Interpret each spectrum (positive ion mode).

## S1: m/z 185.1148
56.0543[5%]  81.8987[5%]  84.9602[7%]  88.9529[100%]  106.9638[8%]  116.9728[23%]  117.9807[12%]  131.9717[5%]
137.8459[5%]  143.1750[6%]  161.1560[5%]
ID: Reads as inorganic or metal-containing ion. Estimated probability 0.80. Retention time: 689 s.

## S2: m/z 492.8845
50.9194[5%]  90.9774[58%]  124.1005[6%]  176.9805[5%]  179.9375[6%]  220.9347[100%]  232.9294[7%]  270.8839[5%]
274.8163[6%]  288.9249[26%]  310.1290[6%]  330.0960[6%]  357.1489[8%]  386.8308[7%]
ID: Reads as inorganic or metal-containing ion. Estimated probability 0.80. Retention time: 701 s.

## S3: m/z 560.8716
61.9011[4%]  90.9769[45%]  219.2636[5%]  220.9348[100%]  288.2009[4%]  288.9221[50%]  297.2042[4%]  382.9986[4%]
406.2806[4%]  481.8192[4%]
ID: Reads as inorganic or metal-containing ion. Estimated probability 0.80. Retention time: 698 s.

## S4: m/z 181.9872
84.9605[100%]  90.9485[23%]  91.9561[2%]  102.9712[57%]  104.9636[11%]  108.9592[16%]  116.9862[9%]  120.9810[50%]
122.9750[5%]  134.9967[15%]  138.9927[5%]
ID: Reads as inorganic or metal-containing ion. Estimated probability 0.80. Retention time: 729 s.

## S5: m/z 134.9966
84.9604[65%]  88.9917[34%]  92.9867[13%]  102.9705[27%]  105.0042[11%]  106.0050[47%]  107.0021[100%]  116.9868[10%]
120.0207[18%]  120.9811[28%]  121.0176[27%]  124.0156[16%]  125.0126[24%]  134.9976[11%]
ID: Probably not a sample metabolite as such: calcium adduct ion, CaC2H7O4+. Estimated probability 0.91. Retention time: 704 s.

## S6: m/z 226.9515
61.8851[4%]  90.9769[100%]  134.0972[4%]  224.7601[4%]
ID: Reads as inorganic or metal-containing ion. Estimated probability 0.65. Retention time: 696 s.

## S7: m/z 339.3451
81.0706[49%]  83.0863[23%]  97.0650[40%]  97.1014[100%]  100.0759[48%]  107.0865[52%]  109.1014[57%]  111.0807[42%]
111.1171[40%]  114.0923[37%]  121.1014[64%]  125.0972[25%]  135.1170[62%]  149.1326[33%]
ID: Tentatively the lipid FA 22:1 amide (C22H43NO, [M+H]+). What was isolated is the M+1 isotope of that ion. Estimated probability 0.91. Retention time: 694 s.

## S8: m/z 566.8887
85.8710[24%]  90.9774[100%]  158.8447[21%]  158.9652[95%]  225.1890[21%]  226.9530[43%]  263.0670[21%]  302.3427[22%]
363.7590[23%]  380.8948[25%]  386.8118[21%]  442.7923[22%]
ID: Reads as inorganic or metal-containing ion. Estimated probability 0.65. Retention time: 707 s.

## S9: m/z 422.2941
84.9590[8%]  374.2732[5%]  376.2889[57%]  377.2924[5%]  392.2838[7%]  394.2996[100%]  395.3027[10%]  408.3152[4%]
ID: Precursor loses CO to 394.2996, CH2O2 to 376.2889. Tentative formulas, best first: C21H44NO5S+ (64% of fragment height). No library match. Retention time: 693 s.

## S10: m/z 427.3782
76.9276[2%]  83.0497[5%] [C5H7O+]  85.1020[9%] [C6H13+]  90.9774[10%]  101.0606[78%] [C5H9O2+]  111.0443[100%] [C6H7O2+]  129.0548[80%] [C6H9O3+]  143.0715[7%]
147.0654[25%] [C6H11O4+]  198.2455[2%]  215.0015[2%]
ID: C26H51O4+; most likely C26H50O4 as [M+H]+. No structure assigned. Another ion of the same compound would help confirm this. Estimated probability 0.77. Retention time: 687 s.

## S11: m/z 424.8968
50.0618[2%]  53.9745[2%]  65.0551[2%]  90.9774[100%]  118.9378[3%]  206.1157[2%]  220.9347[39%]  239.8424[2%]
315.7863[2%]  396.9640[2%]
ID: Reads as inorganic or metal-containing ion. Estimated probability 0.65. Retention time: 681 s.

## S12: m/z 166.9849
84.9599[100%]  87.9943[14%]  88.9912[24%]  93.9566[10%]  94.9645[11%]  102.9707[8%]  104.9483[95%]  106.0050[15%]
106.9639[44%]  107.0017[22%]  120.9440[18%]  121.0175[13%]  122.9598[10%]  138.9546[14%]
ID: Reads as inorganic or metal-containing ion. Estimated probability 0.80. Retention time: 703 s.

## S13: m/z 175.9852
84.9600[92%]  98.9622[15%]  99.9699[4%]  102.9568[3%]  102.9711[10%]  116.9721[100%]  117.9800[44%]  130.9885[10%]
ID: Reads as inorganic or metal-containing ion. Estimated probability 0.80. Retention time: 701 s.

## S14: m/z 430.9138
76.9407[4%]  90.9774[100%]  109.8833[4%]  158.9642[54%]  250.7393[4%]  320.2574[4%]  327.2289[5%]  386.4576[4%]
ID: Reads as inorganic or metal-containing ion. Estimated probability 0.65. Retention time: 692 s.

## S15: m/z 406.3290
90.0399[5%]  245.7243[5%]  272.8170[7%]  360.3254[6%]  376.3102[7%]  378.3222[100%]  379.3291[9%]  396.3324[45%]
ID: The ion is C23H45NNaO3+. Another ion of the same compound would help confirm this. Much of the strong signal is not assigned to this ion. Retention time: 695 s.

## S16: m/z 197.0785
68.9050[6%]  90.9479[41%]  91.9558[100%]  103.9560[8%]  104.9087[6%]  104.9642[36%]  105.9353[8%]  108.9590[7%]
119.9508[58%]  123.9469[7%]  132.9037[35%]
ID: Reads as inorganic or metal-containing ion. Estimated probability 0.80. Retention time: 709 s.

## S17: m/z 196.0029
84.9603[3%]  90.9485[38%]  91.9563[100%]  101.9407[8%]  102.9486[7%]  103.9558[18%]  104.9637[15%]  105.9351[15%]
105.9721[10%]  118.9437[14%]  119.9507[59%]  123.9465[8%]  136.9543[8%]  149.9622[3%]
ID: Reads as inorganic or metal-containing ion. Estimated probability 0.80. Retention time: 729 s.

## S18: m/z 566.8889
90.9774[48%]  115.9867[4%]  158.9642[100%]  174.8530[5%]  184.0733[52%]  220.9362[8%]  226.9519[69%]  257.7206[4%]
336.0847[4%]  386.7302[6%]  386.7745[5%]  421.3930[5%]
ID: Reads as inorganic or metal-containing ion. Estimated probability 0.80. Retention time: 686 s.

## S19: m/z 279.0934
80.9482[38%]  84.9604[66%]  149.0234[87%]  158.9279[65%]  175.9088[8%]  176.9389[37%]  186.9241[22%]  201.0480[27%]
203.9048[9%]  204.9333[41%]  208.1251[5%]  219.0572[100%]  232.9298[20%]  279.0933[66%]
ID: The ion is C18H16OP+. Much of the strong signal is not assigned to this ion. Retention time: 695 s.

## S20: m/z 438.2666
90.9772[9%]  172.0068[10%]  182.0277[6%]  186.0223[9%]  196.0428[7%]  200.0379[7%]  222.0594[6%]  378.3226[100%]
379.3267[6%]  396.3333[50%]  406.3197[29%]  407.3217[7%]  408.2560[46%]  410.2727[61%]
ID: Precursor loses CO to 410.2727, CH2O to 408.2560. No formula scored well. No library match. Retention time: 693 s.

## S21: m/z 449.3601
77.0855[2%]  82.9839[3%]  90.9775[10%]  144.9433[3%]  246.2838[2%]  247.7426[2%]  270.9553[3%]  309.2043[30%] [C16H30NaO4+]
347.2132[3%]  364.9832[3%]  385.9673[3%]  386.0004[4%]  449.3607[100%] [precursor]
ID: C26H50NaO4+; most likely C26H50O4 as [M+Na]+. No structure assigned. A better scan would help confirm this. Estimated probability 0.90. Retention time: 697 s.
Candidates for C26H50O4 [M+Na]+, with the chance of each: bis(8-methylnonyl) hexanedioate, CC(C)CCCCCCCOC(=O)CCCCC(=O)OCCCCCCCC(C)C: 0.09 | didecyl hexanedioate, CCCCCCCCCCOC(=O)CCCCC(=O)OCCCCCCCCCC: 0.04 | bis(2-propylheptyl) hexanedioate, CCCCCC(CCC)COC(=O)CCCCC(=O)OCC(CCC)CCCCC: 0.03 | not listed: 0.84

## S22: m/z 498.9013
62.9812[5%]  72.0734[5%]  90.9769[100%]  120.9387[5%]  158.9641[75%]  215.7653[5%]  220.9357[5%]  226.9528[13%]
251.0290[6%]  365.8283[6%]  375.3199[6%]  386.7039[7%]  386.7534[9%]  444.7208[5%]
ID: Probably not a sample metabolite as such: salt cluster ion, C7H3O10F6Na6+. Estimated probability 0.96. Retention time: 696 s.

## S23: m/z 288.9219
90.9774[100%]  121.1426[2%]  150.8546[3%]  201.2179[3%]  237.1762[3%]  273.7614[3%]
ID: Reads as inorganic or metal-containing ion. Estimated probability 0.65. Retention time: 697 s.

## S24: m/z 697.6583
90.9775[9%]  164.0163[2%]  220.9362[8%]  274.1099[2%]  288.9225[13%]  360.3239[100%] [C22H43NNaO+]  361.3314[8%]  394.3143[2%]
541.3333[2%]  660.6679[2%]  695.3936[2%]
ID: Best ion formula, uncertain: C44H86N2NaO2+. Estimated probability 0.89. Retention time: 696 s.

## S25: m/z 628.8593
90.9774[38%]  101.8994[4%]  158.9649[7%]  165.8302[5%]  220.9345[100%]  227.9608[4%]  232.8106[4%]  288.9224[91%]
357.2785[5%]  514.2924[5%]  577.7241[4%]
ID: Reads as inorganic or metal-containing ion. Estimated probability 0.80. Retention time: 686 s.

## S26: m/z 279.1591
54.0547[5%]  65.9486[4%]  70.9762[5%]  80.9484[6%]  84.9603[13%]  149.0235[100%] [C8H5O3+]  158.9288[7%]  201.0477[6%]
219.0585[23%]  232.9291[5%]
ID: C16H23O4+; most likely C16H22O4 as [M+H]+. No structure assigned. Likely class: Benzene and substituted derivatives. Estimated probability 0.99. Retention time: 728 s.
Candidates for C16H22O4 [M+H]+, with the chance of each: Dibutyl phthalate, CCCCOC(=O)c1ccccc1C(=O)OCCCC: 0.30 | Diisobutyl phthalate, CC(C)COC(=O)c1ccccc1C(=O)OCC(C)C: 0.08 | not listed: 0.62

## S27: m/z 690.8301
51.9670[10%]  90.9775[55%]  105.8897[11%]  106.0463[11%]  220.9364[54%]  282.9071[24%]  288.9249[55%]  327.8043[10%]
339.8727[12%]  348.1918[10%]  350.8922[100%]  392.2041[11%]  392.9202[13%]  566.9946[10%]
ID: Reads as inorganic or metal-containing ion. Estimated probability 0.80. Retention time: 699 s.

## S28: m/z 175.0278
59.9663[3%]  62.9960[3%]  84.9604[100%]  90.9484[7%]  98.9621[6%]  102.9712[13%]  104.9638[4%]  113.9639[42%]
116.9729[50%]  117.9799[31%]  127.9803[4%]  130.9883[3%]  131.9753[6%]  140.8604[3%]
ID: Reads as inorganic or metal-containing ion. Estimated probability 0.80. Retention time: 708 s.

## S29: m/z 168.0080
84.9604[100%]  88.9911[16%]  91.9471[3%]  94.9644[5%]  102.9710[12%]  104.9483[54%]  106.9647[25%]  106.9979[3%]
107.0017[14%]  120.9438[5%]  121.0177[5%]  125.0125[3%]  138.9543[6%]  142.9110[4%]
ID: Reads as inorganic or metal-containing ion. Estimated probability 0.80. Retention time: 717 s.

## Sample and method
MS platform: Thermo Fusion
Sample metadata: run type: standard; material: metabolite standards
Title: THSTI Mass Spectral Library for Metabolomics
